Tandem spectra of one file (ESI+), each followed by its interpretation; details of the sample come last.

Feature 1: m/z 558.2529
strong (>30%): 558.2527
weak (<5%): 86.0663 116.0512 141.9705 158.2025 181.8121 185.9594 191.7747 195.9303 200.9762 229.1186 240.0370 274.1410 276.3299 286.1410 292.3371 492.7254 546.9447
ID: Tentative composition C22H36N7O10+. This scan alone may not settle the call. CE 10.

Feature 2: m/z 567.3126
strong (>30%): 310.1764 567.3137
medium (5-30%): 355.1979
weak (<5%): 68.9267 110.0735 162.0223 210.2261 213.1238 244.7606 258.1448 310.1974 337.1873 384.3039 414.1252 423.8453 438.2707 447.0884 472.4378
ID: Ion C26H43N6O8+, likely [M+H]+ of C26H42N6O8; structure open. This scan alone may not settle the call. CE 20.
Fragment ions: 310.1764 = C15H24N3O4+; 355.1979 = C16H27N4O5+; 567.3137 = C26H43N6O8+ (precursor)
Structure candidates for C26H42N6O8 [M+H]+, most likely first: 0.10 NCCCCC(NC(=O)C(N)CCC(=O)O)C(=O)N1CCCC1C(=O)N1CCCC1C(=O)N1CCCC1C(=O)O (in silico); 0.90 other

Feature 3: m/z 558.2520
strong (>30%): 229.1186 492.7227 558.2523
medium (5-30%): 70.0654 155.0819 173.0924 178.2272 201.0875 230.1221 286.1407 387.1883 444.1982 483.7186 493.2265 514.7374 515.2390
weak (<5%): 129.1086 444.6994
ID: Tentative composition C22H36N7O10+. CE 20.
Fragment ions: 70.0654 = C4H8N+; 155.0819 = C7H11N2O2+; 173.0924 = C7H13N2O3+; 201.0875 = C8H13N2O4+; 229.1186 = C10H17N2O4+; 387.1883 = C16H27N4O7+ loss of C6H9N3O3; 444.1982 = C19H30N3O9+ loss of C3H6N4O; 493.2265 = C18H33N6O10+ loss of C4H3N; 558.2523 = C22H36N7O10+ (precursor)

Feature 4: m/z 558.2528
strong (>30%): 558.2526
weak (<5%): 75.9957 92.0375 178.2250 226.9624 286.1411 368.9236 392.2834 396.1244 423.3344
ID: Tentative composition C22H36N7O10+. This scan alone may not settle the call. CE 10.

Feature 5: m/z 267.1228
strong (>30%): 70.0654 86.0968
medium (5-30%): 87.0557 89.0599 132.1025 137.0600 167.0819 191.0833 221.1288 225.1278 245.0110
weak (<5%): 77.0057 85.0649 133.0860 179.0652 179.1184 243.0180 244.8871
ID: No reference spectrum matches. No formula scored well. Fragments with one fitting formula: 137.0600 C8H9O2+, 132.1025 C6H14NO2+, 89.0599 C4H9O2+, 87.0557 C3H7N2O+, 86.0968 C5H12N+, 70.0654 C4H8N+. CE 20.

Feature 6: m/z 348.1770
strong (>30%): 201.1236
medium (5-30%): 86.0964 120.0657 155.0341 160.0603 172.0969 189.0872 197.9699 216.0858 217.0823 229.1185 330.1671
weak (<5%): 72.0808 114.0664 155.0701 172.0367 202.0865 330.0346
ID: Ion C14H26N3O7+, likely [M+H]+ of C14H25N3O7; structure open. This scan alone may not settle the call. CE 20.
Fragment ions: 86.0964 = C5H12N+; 114.0664 = C4H8N3O+; 120.0657 = C4H10NO3+; 155.0341 = C7H7O4+ loss of C7H19N3O3; 160.0603 = C6H10NO4+ loss of C8H16N2O3; 172.0969 = C8H14NO3+ loss of C6H12N2O4; 189.0872 = C7H13N2O4+ loss of C7H13NO3; 201.1236 = C9H17N2O3+ loss of C5H9NO4; 202.0865 = C12H12NO2+ loss of C2H14N2O5; 217.0823 = C8H13N2O5+ loss of C6H13NO2; 229.1185 = C10H17N2O4+ loss of C4H9NO3; 330.1671 = C14H24N3O6+ loss of H2O
Structure candidates for C14H25N3O7 [M+H]+, most likely first: 0.12 Leu-Ser-Glu, CC(C)CC(N)C(=O)NC(CO)C(=O)NC(CCC(=O)O)C(=O)O; 0.11 Ser-Ile-Glu, CCC(C)C(NC(=O)C(N)CO)C(=O)NC(CCC(=O)O)C(=O)O; 0.09 Leu-Asp-Thr, CC(C)CC(N)C(=O)NC(CC(=O)O)C(=O)NC(C(=O)O)C(C)O; 0.09 Ile-Asp-Thr, CCC(C)C(N)C(=O)NC(CC(=O)O)C(=O)NC(C(=O)O)C(C)O; 0.06 Ser-Leu-Glu, CC(C)CC(NC(=O)C(N)CO)C(=O)NC(CCC(=O)O)C(=O)O; 0.53 other

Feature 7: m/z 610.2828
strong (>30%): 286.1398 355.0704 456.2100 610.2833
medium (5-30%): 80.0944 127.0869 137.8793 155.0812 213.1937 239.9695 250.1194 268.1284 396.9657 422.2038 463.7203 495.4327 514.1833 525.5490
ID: Ion C26H40N7O10+, likely [M+H]+ of C26H39N7O10; structure open. This scan alone may not settle the call. CE 20.
Fragment ions: 127.0869 = C6H11N2O+; 155.0812 = C7H11N2O2+; 250.1194 = C12H16N3O3+; 286.1398 = C12H20N3O5+; 456.2100 = C19H30N5O8+ loss of C7H10N2O2; 610.2833 = C26H40N7O10+ (precursor)
Structure candidates for C26H39N7O10 [M+H]+, most likely first: 0.45 NCC(=O)N1CCCC1C(=O)N1CC(O)CC1C(=O)NCC(=O)N1CCCC1C(=O)N1CC(O)CC1C(=O)NCC(=O)O; 0.55 other

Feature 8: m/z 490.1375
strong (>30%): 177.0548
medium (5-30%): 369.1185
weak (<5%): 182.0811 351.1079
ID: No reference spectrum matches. Tentative formulas, best first: C20H28NO11S+ (score 0.30, explains 78%). CE 20.

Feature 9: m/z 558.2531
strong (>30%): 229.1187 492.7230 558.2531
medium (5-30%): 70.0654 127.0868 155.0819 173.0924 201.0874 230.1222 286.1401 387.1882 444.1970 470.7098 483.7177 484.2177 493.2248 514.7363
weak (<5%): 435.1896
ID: Tentative composition C22H36N7O10+. CE 20.
Fragment ions: 70.0654 = C4H8N+; 127.0868 = C6H11N2O+; 155.0819 = C7H11N2O2+; 173.0924 = C7H13N2O3+; 201.0874 = C8H13N2O4+; 229.1187 = C10H17N2O4+; 286.1401 = C12H20N3O5+; 387.1882 = C16H27N4O7+ loss of C6H9N3O3; 493.2248 = C18H33N6O10+ loss of C4H3N; 558.2531 = C22H36N7O10+ (precursor)

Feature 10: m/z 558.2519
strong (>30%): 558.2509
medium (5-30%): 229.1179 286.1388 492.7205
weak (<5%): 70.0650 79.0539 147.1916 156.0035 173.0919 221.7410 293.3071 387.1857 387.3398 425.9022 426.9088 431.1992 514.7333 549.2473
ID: Ion C22H36N7O10+, likely [M+H]+ of C22H35N7O10; structure open. This scan alone may not settle the call. CE 15.
Fragment ions: 70.0650 = C4H8N+; 79.0539 = C6H7+; 156.0035 = C4H2N3O4+; 173.0919 = C7H13N2O3+; 229.1179 = C10H17N2O4+; 286.1388 = C10H18N6O4+•; 558.2509 = C22H36N7O10+ (precursor)

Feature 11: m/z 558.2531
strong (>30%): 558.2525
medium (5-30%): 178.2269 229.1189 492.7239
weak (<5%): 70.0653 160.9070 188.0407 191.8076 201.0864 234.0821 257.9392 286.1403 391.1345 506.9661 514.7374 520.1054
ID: Tentative composition C22H36N7O10+. This scan alone may not settle the call. CE 15.

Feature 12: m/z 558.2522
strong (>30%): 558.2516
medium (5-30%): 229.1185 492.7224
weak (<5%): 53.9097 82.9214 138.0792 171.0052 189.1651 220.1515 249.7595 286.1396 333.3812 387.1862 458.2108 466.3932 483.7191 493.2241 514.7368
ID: Ion C22H36N7O10+, likely [M+H]+ of C22H35N7O10; structure open. Likely class: Polypeptides. This scan alone may not settle the call. CE 15.
Fragment ions: 229.1185 = C10H17N2O4+; 286.1396 = C12H20N3O5+; 558.2516 = C22H36N7O10+ (precursor)

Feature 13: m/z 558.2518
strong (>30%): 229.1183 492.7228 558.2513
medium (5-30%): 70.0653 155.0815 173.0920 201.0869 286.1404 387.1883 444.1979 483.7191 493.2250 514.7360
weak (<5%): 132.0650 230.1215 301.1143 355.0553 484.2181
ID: Tentative composition C22H36N7O10+. CE 20.
Fragment ions: 70.0653 = C4H8N+; 155.0815 = C7H11N2O2+; 173.0920 = C7H13N2O3+; 201.0869 = C8H13N2O4+; 229.1183 = C10H17N2O4+; 286.1404 = C12H20N3O5+; 387.1883 = C16H27N4O7+ loss of C6H9N3O3; 444.1979 = C19H30N3O9+ loss of C3H6N4O; 493.2250 = C18H33N6O10+ loss of C4H3N; 558.2513 = C22H36N7O10+ (precursor)

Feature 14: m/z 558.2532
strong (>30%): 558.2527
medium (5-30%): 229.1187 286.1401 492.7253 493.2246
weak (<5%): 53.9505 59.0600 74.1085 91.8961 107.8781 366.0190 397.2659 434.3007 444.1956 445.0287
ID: Ion C22H36N7O10+, likely [M+H]+ of C22H35N7O10; structure open. This scan alone may not settle the call. CE 15.
Fragment ions: 59.0600 = C2H7N2+; 229.1187 = C10H17N2O4+; 286.1401 = C12H20N3O5+; 493.2246 = C18H33N6O10+ loss of C4H3N; 558.2527 = C22H36N7O10+ (precursor)

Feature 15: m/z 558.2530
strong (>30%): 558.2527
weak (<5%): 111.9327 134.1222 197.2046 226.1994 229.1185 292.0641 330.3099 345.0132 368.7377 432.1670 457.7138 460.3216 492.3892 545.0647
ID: Tentative composition C22H36N7O10+. This scan alone may not settle the call. CE 10.

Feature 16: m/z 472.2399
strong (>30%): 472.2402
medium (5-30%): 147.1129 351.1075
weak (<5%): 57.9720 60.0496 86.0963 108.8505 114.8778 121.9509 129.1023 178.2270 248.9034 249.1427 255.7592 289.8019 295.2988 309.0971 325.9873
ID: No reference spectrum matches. No formula scored well. Fragments with one fitting formula: 147.1129 C6H15N2O2+, 129.1023 C6H13N2O+, 86.0963 C5H12N+. CE 20.

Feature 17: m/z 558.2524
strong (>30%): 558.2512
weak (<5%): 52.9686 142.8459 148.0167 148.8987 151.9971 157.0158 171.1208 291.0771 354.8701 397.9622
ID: Tentative composition C22H36N7O10+. This scan alone may not settle the call. CE 10.

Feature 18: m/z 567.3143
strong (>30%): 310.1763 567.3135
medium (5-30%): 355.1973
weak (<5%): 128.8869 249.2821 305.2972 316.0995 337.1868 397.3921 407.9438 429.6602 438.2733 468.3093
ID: Ion C26H43N6O8+, likely [M+H]+ of C26H42N6O8; structure open. Likely class: Polypeptides. This scan alone may not settle the call. CE 20.
Fragment ions: 310.1763 = C15H24N3O4+; 355.1973 = C16H27N4O5+; 567.3135 = C26H43N6O8+ (precursor)
Structure candidates for C26H42N6O8 [M+H]+, most likely first: 0.10 NCCCCC(NC(=O)C(N)CCC(=O)O)C(=O)N1CCCC1C(=O)N1CCCC1C(=O)N1CCCC1C(=O)O (in silico); 0.90 other

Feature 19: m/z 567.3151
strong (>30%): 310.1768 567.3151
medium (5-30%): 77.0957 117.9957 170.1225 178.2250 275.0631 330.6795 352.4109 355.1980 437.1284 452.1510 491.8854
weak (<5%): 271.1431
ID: Ion C26H43N6O8+, likely [M+H]+ of C26H42N6O8; structure open. Likely class: Polypeptides. This scan alone may not settle the call. CE 20.
Fragment ions: 275.0631 = C8H11N4O7+; 310.1768 = C15H24N3O4+; 355.1980 = C16H27N4O5+; 567.3151 = C26H43N6O8+ (precursor)
Structure candidates for C26H42N6O8 [M+H]+, most likely first: 0.10 NCCCCC(NC(=O)C(N)CCC(=O)O)C(=O)N1CCCC1C(=O)N1CCCC1C(=O)N1CCCC1C(=O)O (in silico); 0.90 other

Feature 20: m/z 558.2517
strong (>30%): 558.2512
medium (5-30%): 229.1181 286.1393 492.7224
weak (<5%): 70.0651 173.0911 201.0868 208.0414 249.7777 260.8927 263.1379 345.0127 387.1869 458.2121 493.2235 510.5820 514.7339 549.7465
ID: Tentative composition C22H36N7O10+. CE 15.
Fragment ions: 70.0651 = C4H8N+; 201.0868 = C8H13N2O4+; 229.1181 = C10H17N2O4+; 286.1393 = C12H20N3O5+; 558.2512 = C22H36N7O10+ (precursor)

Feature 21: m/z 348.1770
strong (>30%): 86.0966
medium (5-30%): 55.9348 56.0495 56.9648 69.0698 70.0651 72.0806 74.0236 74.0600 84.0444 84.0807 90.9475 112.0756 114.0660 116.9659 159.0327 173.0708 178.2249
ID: Ion C14H26N3O7+, likely [M+H]+ of C14H25N3O7; structure open. This scan alone may not settle the call. CE 60.
Fragment ions: 56.0495 = C3H6N+; 69.0698 = C5H9+; 70.0651 = C4H8N+; 72.0806 = C4H10N+; 74.0236 = C2H4NO2+; 74.0600 = C3H8NO+; 84.0444 = C4H6NO+; 84.0807 = C5H10N+; 86.0966 = C5H12N+; 112.0756 = C6H10NO+; 114.0660 = C4H8N3O+; 173.0708 = C10H9N2O+ loss of C4H17NO6

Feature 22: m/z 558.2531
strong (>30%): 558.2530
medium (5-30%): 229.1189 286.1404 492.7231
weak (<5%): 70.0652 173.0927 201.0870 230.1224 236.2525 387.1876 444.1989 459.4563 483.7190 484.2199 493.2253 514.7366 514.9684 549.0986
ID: Ion C22H36N7O10+, likely [M+H]+ of C22H35N7O10; structure open. Likely class: Polypeptides. This scan alone may not settle the call. CE 15.
Fragment ions: 70.0652 = C4H8N+; 173.0927 = C7H13N2O3+; 201.0870 = C8H13N2O4+; 229.1189 = C10H17N2O4+; 286.1404 = C12H20N3O5+; 387.1876 = C16H27N4O7+ loss of C6H9N3O3; 493.2253 = C18H33N6O10+ loss of C4H3N; 558.2530 = C22H36N7O10+ (precursor)

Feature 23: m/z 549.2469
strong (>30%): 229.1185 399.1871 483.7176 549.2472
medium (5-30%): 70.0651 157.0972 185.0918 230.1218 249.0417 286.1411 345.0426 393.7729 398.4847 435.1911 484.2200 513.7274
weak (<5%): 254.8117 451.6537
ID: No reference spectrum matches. No formula scored well. Fragments with one fitting formula: 157.0972 C7H13N2O2+, 70.0651 C4H8N+. CE 20.

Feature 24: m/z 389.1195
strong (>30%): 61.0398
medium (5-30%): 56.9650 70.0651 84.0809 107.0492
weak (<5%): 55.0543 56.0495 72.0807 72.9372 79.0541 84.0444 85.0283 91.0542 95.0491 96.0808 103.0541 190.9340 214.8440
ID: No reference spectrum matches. Tentative formulas, best first: C15H21N2O10+ (score 0.75, explains 79%). If right, neutral C15H20N2O10, [M+H]+. Under C15H21N2O10+: peaks explained: 107.0492 C7H7O+, 91.0542 C7H7+, 84.0809 C5H10N+, 84.0444 C4H6NO+, 70.0651 C4H8N+. CE 80.

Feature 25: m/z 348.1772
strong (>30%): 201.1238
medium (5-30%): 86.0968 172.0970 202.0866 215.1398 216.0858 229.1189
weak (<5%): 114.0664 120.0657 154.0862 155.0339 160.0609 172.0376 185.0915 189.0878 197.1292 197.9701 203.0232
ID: Ion C14H26N3O7+, likely [M+H]+ of C14H25N3O7; structure open. This scan alone may not settle the call. CE 25.
Fragment ions: 86.0968 = C5H12N+; 155.0339 = C7H7O4+ loss of C7H19N3O3; 172.0970 = C8H14NO3+ loss of C6H12N2O4; 189.0878 = C7H13N2O4+ loss of C7H13NO3; 201.1238 = C9H17N2O3+ loss of C5H9NO4; 202.0866 = C12H12NO2+ loss of C2H14N2O5; 215.1398 = C10H19N2O3+ loss of C4H7NO4; 229.1189 = C10H17N2O4+ loss of C4H9NO3

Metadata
Organism listed for the study: Homo sapiens
Dataset: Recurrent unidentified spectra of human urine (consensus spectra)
